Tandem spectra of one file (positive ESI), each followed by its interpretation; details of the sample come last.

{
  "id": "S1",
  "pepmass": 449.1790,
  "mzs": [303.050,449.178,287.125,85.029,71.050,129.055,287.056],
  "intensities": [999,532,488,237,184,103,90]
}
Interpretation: Best ion formula, uncertain: C21H30NaO9+. Observed at 290 s.
Peaks:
  449.178 C21H30NaO9+ (precursor)
  287.125 C15H20NaO4+
  129.055 C6H9O3+
  85.029 C4H5O2+
  71.050 C4H7O+

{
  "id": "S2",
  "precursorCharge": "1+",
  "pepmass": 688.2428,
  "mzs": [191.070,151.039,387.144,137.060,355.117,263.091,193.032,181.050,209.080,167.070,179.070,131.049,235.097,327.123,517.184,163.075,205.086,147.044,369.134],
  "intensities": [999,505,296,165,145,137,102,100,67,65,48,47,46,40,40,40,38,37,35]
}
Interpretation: Best ion formula, uncertain: C34H42NO12S+. Observed at 298 s.
Peaks:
  387.144 C21H23O7+
  355.117 C20H19O6+
  327.123 C19H19O5+
  263.091 C14H15O5+
  235.097 C13H15O4+
  209.080 C11H13O4+
  193.032 C10H9O2S+
  191.070 C11H11O3+
  181.050 C9H9O4+
  179.070 C10H11O3+
  167.070 C9H11O3+
  151.039 C8H7O3+
  137.060 C8H9O2+
  131.049 C9H7O+

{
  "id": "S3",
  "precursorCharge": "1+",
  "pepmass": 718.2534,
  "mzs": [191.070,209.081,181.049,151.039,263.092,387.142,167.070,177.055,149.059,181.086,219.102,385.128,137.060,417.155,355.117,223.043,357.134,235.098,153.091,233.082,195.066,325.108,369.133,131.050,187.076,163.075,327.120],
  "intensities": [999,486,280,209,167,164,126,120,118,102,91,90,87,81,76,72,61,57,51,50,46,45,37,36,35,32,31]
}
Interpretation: Best ion formula, uncertain: C29H45NNaO18+. Another ion of the same compound would help confirm this. Observed at 297 s.
Peaks:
  387.142 C19H24NaO7+
  385.128 C21H21O7+
  357.134 C20H21O6+
  355.117 C20H19O6+
  325.108 C19H17O5+
  263.092 C14H15O5+
  235.098 C13H15O4+
  233.082 C13H13O4+
  223.043 C5H12NaO8+
  219.102 C13H15O3+
  209.081 C11H13O4+
  195.066 C10H11O4+
  191.070 C11H11O3+
  181.086 C10H13O3+
  181.049 C9H9O4+
  177.055 C10H9O3+
  167.070 C9H11O3+
  153.091 C9H13O2+
  151.039 C8H7O3+
  149.059 C9H9O2+
  137.060 C8H9O2+

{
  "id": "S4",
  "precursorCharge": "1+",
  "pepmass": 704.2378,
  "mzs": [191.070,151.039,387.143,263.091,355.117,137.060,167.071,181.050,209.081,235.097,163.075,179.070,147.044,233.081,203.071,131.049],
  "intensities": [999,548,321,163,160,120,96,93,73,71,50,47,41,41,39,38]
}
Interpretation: Small ions: 167.071 C9H11O3+. Ranked ion formulas (unconfirmed): C30H42NO18+ 0.14. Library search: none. Observed at 290 s.

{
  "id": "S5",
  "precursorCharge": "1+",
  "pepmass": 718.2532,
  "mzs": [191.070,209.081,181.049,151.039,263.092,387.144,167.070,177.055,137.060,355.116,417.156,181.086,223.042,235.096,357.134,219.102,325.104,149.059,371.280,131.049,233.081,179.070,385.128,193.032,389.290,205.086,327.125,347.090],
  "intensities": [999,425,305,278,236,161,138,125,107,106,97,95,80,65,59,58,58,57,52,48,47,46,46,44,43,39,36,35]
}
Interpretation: Ranked ion formulas (unconfirmed): C29H45NNaO18+ 0.21. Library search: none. Observed at 299 s.

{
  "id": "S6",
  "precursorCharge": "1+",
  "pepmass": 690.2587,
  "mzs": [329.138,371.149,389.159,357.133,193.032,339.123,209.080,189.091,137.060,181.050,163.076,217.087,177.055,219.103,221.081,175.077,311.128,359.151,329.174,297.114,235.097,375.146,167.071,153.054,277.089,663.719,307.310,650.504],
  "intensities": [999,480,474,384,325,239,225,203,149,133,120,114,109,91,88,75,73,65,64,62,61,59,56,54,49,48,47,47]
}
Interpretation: Small ions: 153.054 C8H9O3+, 137.060 C8H9O2+. No confident formula. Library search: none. Observed at 288 s.

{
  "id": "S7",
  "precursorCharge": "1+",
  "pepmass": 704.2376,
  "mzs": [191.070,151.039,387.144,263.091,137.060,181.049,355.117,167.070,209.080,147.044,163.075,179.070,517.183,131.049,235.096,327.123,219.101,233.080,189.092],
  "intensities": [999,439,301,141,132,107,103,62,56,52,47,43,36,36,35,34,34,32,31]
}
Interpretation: Best ion formula, uncertain: C30H42NO18+. A better scan would help confirm this. Observed at 299 s.
Peaks:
  387.144 C21H23O7+
  355.117 C20H19O6+
  263.091 C14H15O5+
  209.080 C11H13O4+
  191.070 C11H11O3+
  181.049 C9H9O4+
  179.070 C10H11O3+
  167.070 C9H11O3+
  163.075 C10H11O2+
  151.039 C8H7O3+
  147.044 C9H7O2+
  137.060 C8H9O2+

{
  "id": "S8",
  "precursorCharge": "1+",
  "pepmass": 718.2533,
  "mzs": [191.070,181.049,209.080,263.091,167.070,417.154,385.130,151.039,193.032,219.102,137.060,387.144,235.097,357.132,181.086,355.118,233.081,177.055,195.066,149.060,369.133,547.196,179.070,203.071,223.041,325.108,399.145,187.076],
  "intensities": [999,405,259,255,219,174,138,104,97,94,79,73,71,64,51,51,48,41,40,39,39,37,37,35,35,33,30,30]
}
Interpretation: Best ion formula, uncertain: C29H45NNaO18+. Another ion of the same compound would help confirm this. Observed at 295 s.
Peaks:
  387.144 C21H23O7+
  385.130 C21H21O7+
  355.118 C20H19O6+
  263.091 C14H15O5+
  235.097 C13H15O4+
  233.081 C13H13O4+
  219.102 C13H15O3+
  209.080 C11H13O4+
  193.032 C4H10NaO7+
  191.070 C11H11O3+
  181.086 C10H13O3+
  181.049 C9H9O4+
  177.055 C10H9O3+
  167.070 C9H11O3+
  151.039 C8H7O3+
  137.060 C8H9O2+

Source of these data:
Organism or sample type: Camellia japonica
Mass spectrometer: Orbitrap Fusion
Study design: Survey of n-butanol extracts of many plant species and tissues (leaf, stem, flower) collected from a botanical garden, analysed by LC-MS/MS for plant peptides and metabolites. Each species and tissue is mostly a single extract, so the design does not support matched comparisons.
Setting: botanical garden, adult live plants
Material: leaf
Title: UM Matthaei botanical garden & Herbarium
Tags: Plant peptides
